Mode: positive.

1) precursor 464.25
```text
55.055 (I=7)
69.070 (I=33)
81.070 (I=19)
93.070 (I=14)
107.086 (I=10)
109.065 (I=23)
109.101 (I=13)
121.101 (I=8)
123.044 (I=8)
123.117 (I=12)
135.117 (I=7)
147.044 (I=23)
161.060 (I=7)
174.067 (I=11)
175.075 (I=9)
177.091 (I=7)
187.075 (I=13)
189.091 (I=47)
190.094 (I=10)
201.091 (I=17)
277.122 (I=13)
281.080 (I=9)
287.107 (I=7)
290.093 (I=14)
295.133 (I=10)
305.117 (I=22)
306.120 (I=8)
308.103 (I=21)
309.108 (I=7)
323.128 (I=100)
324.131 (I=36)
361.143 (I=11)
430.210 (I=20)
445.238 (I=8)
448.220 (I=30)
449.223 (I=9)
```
Ion formula probably C29H35O5+. What was isolated is the M+1 isotope of that ion. It comes off at 350 s.

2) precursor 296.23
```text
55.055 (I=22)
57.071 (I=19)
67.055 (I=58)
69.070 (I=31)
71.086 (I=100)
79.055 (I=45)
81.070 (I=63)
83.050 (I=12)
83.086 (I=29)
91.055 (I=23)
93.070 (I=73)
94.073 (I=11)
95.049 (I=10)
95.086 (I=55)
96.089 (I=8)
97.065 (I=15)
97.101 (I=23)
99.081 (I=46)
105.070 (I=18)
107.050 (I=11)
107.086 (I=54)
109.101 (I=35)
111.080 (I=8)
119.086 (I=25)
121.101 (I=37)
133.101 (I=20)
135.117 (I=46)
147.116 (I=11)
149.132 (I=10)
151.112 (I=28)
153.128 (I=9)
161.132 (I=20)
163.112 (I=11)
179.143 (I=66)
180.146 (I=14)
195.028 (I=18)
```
A weak lead: FA 18:3;O, C18H30O3, [M+H]+. What was isolated is the M+1 isotope of that ion. It comes off at 351 s.

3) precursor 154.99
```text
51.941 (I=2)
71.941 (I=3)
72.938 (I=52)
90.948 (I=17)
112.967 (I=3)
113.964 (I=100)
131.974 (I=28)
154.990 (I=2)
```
Reads as inorganic or metal-containing ion. It comes off at 351 s.

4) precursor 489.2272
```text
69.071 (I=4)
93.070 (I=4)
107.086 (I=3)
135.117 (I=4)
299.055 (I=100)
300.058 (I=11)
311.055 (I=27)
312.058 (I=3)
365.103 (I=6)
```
Unassigned. It comes off at 351 s.

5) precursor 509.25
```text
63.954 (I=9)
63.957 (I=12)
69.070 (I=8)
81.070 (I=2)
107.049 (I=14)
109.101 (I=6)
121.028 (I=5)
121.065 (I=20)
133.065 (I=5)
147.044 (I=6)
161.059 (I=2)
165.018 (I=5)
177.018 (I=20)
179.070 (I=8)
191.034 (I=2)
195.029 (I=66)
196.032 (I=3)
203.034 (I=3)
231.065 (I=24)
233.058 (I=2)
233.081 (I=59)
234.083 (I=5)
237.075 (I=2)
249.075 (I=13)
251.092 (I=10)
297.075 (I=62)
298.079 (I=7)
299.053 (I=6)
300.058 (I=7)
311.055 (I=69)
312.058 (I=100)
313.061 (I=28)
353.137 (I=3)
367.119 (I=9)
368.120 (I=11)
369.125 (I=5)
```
Low-mass fragments fit 133.065 C9H9O+, 121.065 C8H9O+, 109.101 C8H13+, 107.049 C7H7O+, 69.070 C5H9+. It comes off at 352 s.

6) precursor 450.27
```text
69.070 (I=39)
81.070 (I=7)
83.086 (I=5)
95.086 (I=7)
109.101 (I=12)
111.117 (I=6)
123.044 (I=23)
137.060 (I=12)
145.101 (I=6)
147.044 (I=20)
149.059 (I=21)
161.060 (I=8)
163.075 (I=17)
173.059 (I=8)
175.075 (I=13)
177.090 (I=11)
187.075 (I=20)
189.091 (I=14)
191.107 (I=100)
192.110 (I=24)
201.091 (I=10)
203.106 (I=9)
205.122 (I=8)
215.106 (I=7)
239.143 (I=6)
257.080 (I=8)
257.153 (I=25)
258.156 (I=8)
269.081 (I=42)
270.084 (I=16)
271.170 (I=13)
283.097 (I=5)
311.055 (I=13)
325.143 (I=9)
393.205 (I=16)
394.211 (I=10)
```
Ion formula probably C29H37O4+. What was isolated is the M+1 isotope of that ion. It comes off at 352 s.

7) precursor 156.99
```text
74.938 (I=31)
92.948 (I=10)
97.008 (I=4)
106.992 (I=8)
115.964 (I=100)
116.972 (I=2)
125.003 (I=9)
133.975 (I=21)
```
Reads as inorganic or metal-containing ion. It comes off at 352 s.

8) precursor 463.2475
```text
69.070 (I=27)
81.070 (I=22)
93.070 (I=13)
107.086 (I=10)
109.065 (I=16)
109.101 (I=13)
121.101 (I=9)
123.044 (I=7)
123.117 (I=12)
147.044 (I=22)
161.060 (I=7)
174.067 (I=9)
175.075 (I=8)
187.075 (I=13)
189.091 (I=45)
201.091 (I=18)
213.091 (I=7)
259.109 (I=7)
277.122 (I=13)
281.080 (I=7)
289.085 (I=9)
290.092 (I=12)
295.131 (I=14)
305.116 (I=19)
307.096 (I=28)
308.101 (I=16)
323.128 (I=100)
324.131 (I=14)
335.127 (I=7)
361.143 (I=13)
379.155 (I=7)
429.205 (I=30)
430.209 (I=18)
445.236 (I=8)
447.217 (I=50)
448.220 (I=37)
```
Low-mass fragments fit 123.117 C9H15+, 123.044 C7H7O2+, 109.101 C8H13+, 109.065 C7H9O+, 107.086 C8H11+, 93.070 C7H9+, 81.070 C6H9+, 69.070 C5H9+. It comes off at 353 s.

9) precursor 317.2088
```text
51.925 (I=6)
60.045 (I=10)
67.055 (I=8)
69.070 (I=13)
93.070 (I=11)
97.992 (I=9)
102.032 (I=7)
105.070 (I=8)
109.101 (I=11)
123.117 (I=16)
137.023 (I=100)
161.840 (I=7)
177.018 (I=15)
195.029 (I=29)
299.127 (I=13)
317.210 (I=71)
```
Low-mass fragments fit 123.117 C9H15+, 109.101 C8H13+, 105.070 C8H9+, 93.070 C7H9+, 69.070 C5H9+, 60.045 C2H6NO+. It comes off at 353 s.

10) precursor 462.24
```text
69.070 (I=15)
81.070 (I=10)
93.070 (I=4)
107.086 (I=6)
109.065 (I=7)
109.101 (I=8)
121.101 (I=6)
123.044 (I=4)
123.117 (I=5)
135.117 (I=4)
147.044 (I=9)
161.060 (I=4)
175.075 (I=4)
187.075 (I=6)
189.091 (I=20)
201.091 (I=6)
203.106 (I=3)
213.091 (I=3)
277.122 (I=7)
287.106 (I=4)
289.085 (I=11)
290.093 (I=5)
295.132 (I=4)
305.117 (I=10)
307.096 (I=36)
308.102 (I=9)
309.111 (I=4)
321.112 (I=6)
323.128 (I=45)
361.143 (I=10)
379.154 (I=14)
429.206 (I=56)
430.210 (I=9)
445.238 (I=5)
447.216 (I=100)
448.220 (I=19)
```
Low-mass fragments fit 109.101 C8H13+, 109.065 C7H9O+, 107.086 C8H11+, 81.070 C6H9+, 69.070 C5H9+. It comes off at 353 s.

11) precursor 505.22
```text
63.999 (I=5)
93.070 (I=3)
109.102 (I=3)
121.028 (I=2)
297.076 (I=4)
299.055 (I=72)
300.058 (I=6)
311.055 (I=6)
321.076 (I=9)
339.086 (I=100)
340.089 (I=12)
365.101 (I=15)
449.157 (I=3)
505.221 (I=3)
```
Unassigned. It comes off at 353 s.

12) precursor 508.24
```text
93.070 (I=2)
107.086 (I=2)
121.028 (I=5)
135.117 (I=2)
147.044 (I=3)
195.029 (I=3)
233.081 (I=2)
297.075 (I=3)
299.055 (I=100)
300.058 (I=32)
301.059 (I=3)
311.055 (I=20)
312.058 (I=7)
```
Likely formula C30H34O7 ([M+H]+, ion C30H35O7+). What was isolated is the M+1 isotope of that ion. It comes off at 354 s.

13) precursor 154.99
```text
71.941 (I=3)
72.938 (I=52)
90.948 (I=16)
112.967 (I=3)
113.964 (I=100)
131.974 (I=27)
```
Reads as inorganic or metal-containing ion. It comes off at 354 s.

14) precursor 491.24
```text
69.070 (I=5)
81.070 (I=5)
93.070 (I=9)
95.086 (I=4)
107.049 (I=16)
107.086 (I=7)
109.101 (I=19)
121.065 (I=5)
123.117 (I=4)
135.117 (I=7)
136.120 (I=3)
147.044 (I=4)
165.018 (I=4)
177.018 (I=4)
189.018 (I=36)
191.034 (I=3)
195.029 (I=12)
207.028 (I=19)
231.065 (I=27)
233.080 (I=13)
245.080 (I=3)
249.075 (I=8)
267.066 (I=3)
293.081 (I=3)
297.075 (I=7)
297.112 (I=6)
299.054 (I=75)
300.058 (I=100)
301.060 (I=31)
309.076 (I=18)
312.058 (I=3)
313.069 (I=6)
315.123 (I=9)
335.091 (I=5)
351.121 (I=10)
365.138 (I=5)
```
Low-mass fragments fit 135.117 C10H15+, 109.101 C8H13+, 107.086 C8H11+, 107.049 C7H7O+, 93.070 C7H9+, 69.070 C5H9+. It comes off at 355 s.

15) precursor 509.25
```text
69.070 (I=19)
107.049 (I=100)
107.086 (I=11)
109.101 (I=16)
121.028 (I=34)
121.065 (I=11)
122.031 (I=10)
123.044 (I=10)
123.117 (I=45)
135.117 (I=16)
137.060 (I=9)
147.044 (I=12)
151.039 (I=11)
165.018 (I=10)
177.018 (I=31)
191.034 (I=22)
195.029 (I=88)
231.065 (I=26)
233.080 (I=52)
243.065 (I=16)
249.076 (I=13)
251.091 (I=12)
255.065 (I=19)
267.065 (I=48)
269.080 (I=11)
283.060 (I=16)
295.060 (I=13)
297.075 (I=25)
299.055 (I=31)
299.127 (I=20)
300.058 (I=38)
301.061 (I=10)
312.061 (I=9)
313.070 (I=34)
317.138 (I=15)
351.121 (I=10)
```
Low-mass fragments fit 135.117 C10H15+, 123.117 C9H15+, 123.044 C7H7O2+, 121.065 C8H9O+, 109.101 C8H13+, 107.086 C8H11+, 107.049 C7H7O+, 69.070 C5H9+. It comes off at 356 s.

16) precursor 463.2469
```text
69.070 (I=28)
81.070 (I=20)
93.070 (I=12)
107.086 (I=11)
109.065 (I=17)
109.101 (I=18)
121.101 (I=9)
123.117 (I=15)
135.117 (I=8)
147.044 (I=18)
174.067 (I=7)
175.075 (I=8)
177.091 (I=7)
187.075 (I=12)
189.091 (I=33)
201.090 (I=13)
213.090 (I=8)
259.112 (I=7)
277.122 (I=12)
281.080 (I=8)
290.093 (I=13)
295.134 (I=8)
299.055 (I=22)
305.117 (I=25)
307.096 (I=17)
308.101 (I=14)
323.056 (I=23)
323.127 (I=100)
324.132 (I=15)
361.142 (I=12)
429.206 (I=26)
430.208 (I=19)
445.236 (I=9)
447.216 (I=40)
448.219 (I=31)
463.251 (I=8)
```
Low-mass fragments fit 135.117 C10H15+, 123.117 C9H15+, 109.101 C8H13+, 109.065 C7H9O+, 107.086 C8H11+, 93.070 C7H9+, 81.070 C6H9+, 69.070 C5H9+. It comes off at 356 s.

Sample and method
Sample origin: Euphorbiaceae
Instrument: Q-Exactive Plus
Preparation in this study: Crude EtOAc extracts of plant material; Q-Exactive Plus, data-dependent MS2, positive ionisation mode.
Extract: ethyl acetate
Method: Q-Exactive Plus, ddMS2, positive mode
Material: plant crude extract
Setting: New Caledonia
Study: New Caledonian Euphorbiaceae part1
Accession: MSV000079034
